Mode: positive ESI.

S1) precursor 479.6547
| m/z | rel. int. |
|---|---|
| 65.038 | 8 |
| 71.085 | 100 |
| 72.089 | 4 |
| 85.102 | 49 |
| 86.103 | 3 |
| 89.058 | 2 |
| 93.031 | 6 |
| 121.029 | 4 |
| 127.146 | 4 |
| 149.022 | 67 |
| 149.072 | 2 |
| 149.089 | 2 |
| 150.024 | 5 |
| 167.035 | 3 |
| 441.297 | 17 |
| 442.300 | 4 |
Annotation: Likely siloxane background ion. A better scan would help confirm this. Estimated probability 0.93. Observed at 743 s.

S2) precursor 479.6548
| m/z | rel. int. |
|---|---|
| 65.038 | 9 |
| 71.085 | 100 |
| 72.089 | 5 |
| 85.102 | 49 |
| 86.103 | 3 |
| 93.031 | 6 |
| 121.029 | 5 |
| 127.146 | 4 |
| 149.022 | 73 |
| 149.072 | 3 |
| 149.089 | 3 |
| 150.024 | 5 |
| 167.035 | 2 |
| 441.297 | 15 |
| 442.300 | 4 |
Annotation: Likely siloxane background ion. A better scan would help confirm this. Estimated probability 0.93. Observed at 744 s.

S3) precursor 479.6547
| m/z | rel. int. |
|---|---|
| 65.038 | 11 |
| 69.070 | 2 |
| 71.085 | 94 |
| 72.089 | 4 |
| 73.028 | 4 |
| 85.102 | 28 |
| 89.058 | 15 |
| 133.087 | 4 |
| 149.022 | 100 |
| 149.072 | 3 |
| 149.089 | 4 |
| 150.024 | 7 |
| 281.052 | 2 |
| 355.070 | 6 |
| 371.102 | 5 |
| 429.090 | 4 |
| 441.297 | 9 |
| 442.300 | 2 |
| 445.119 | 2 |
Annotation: Likely siloxane background ion. A better scan would help confirm this. Estimated probability 0.93. Observed at 743 s.

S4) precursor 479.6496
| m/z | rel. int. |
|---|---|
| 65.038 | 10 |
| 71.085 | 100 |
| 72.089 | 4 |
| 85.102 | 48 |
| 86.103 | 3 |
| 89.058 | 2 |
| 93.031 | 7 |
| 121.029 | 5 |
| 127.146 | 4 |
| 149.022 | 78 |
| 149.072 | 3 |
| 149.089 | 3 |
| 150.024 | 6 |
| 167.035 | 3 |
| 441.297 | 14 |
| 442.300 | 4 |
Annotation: Likely siloxane background ion. A better scan would help confirm this. Estimated probability 0.93. Observed at 744 s.

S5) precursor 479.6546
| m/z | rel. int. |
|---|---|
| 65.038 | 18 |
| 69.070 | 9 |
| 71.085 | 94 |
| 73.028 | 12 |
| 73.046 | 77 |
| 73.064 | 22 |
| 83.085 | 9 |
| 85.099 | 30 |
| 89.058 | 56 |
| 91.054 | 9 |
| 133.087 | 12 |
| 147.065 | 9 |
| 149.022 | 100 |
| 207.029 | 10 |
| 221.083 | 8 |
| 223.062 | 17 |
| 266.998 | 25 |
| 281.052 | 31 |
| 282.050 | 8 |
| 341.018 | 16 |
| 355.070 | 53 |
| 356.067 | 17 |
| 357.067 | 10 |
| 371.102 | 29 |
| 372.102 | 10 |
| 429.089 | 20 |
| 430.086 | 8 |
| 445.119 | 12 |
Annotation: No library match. No formula scored well. Small ions: 73.028 C3H5O2+, 69.070 C5H9+. Observed at 739 s.

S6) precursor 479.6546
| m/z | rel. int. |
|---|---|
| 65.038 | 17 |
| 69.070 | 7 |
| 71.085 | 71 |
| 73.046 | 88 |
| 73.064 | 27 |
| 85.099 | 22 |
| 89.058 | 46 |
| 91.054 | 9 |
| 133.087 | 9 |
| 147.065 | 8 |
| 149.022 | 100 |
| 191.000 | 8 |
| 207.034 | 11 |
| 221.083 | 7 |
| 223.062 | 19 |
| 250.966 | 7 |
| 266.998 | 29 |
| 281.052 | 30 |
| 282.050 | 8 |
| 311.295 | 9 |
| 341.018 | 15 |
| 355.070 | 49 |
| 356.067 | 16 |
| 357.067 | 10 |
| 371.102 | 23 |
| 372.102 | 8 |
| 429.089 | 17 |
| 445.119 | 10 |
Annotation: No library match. No formula scored well. Small ions: 69.070 C5H9+. Observed at 739 s.

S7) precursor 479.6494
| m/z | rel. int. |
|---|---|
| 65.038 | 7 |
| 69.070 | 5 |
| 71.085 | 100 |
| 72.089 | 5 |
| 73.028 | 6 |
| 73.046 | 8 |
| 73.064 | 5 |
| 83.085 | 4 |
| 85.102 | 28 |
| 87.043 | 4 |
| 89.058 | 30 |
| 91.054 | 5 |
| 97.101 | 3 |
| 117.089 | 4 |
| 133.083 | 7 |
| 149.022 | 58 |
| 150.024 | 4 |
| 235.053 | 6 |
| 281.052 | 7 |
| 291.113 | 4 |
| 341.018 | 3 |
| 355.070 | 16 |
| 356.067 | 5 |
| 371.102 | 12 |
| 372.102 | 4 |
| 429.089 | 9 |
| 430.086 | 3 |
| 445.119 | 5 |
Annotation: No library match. No formula scored well. Small ions: 73.028 C3H5O2+, 69.070 C5H9+. Observed at 740 s.

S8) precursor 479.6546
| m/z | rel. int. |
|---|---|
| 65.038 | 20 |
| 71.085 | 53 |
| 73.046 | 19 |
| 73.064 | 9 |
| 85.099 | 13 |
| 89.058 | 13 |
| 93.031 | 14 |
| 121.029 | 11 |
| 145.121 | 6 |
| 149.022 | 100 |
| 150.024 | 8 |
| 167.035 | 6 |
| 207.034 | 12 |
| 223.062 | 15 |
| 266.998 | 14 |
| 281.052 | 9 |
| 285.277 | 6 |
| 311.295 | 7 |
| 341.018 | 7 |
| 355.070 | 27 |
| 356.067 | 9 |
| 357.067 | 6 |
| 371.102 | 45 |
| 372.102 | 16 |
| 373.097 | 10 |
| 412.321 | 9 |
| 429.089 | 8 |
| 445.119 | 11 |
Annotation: Likely siloxane background ion. A better scan would help confirm this. Estimated probability 0.92. Observed at 738 s.

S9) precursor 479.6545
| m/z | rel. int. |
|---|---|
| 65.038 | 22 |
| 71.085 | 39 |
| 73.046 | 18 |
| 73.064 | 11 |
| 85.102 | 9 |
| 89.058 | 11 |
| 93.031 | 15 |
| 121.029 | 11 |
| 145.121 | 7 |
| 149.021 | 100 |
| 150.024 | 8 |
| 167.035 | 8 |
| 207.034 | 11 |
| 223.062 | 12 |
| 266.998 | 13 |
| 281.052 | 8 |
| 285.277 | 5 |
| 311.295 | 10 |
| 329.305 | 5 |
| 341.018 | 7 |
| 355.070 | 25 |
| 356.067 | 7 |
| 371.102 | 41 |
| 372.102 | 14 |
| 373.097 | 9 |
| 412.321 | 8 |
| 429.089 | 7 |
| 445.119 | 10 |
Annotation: Likely siloxane background ion. A better scan would help confirm this. Estimated probability 0.91. Observed at 738 s.

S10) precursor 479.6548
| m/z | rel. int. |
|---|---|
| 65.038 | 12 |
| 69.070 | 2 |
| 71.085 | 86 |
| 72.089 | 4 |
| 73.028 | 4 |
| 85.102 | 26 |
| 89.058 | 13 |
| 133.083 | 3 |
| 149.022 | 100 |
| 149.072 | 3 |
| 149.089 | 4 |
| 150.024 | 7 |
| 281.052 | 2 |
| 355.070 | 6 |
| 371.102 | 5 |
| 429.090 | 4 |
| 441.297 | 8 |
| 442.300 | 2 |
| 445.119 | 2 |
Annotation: Likely siloxane background ion. A better scan would help confirm this. Estimated probability 0.93. Observed at 744 s.

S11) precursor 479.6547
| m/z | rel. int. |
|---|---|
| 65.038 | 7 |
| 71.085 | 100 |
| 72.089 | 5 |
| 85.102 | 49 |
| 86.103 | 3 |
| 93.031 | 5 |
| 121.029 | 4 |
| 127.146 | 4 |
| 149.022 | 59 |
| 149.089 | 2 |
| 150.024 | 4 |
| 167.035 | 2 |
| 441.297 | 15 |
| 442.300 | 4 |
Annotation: Likely siloxane background ion. A better scan would help confirm this. Estimated probability 0.93. Observed at 743 s.

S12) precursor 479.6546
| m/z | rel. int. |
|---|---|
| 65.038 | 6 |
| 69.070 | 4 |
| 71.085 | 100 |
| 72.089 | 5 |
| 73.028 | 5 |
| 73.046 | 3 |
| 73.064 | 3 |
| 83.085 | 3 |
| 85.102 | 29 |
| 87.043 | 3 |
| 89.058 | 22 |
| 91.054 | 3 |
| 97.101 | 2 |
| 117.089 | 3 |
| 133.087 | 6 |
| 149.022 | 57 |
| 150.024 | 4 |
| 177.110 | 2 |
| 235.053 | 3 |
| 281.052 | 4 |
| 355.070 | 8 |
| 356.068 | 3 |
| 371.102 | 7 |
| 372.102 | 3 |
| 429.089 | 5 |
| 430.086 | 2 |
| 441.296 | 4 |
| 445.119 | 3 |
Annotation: Likely siloxane background ion. A better scan would help confirm this. Estimated probability 0.89. Observed at 741 s.

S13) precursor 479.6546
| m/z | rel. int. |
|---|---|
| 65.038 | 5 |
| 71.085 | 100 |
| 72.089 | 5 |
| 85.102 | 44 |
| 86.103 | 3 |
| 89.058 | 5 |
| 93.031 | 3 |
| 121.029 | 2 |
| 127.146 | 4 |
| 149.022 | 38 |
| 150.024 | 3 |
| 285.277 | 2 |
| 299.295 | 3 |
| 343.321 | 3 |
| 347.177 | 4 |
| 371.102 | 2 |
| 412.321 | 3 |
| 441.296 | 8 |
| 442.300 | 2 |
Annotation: Likely siloxane background ion. A better scan would help confirm this. Estimated probability 0.91. Observed at 741 s.

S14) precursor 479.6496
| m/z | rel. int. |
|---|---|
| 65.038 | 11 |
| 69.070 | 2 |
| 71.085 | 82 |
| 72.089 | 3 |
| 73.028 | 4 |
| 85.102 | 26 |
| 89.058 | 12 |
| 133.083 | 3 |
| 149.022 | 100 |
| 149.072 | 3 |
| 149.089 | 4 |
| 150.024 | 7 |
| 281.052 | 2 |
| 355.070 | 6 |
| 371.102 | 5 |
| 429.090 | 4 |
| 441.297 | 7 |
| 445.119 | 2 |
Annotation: Likely siloxane background ion. A better scan would help confirm this. Estimated probability 0.93. Observed at 744 s.

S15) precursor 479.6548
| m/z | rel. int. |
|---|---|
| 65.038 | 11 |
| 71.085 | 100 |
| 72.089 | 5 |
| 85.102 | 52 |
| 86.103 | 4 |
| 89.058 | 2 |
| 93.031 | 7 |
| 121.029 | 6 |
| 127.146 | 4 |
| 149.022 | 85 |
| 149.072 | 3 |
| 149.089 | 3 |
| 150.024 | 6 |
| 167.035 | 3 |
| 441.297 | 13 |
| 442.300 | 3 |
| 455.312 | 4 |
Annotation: Likely siloxane background ion. A better scan would help confirm this. Estimated probability 0.93. Observed at 745 s.

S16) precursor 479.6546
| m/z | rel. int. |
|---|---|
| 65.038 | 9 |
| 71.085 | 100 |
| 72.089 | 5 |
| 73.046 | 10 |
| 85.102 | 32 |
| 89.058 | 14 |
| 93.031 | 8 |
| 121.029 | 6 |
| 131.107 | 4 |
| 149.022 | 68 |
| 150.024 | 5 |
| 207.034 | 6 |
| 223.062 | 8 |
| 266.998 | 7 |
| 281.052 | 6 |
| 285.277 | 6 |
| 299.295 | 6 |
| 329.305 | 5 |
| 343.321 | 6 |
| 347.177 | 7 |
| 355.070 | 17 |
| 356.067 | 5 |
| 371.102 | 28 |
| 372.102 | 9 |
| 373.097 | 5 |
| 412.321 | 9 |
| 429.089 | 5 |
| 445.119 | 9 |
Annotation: Likely siloxane background ion. A better scan would help confirm this. Estimated probability 0.91. Observed at 740 s.

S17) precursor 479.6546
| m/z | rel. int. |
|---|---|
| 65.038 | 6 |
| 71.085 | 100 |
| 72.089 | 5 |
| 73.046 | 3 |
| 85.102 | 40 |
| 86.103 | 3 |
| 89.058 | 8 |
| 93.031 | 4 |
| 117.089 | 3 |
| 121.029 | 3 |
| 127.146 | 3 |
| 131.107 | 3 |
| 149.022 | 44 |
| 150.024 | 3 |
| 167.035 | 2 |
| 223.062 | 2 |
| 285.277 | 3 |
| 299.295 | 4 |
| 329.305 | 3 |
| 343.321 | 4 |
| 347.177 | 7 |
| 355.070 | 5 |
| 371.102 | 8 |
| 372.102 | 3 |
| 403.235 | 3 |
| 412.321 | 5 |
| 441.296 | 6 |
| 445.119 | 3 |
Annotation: Likely siloxane background ion. A better scan would help confirm this. Estimated probability 0.90. Observed at 740 s.

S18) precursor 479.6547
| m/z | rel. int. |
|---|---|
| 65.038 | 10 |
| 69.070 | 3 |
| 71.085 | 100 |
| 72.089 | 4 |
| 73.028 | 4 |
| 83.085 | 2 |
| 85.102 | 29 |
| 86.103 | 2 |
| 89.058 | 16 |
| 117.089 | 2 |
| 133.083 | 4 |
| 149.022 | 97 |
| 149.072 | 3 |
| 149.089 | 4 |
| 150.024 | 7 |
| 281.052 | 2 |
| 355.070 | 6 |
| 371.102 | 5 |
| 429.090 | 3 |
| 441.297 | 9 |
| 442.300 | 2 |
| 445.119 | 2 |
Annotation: Likely siloxane background ion. A better scan would help confirm this. Estimated probability 0.93. Observed at 743 s.

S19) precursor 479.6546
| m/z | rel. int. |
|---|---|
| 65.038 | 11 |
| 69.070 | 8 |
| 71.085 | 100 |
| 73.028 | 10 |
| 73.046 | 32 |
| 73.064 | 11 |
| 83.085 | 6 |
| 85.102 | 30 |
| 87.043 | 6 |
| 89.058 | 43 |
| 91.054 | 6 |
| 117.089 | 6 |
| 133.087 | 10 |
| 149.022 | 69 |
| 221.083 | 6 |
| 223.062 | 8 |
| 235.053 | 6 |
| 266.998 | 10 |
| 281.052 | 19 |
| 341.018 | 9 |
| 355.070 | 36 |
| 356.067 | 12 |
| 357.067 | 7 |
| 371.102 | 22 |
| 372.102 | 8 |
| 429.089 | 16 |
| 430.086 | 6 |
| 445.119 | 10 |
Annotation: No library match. No formula scored well. Small ions: 73.028 C3H5O2+, 69.070 C5H9+. Observed at 740 s.

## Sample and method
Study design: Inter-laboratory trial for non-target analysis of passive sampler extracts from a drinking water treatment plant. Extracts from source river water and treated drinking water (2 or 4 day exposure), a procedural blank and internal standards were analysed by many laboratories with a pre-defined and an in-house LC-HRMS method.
Run details: method: in-house method, reversed-phase LC-HRMS; run type: blank
Repository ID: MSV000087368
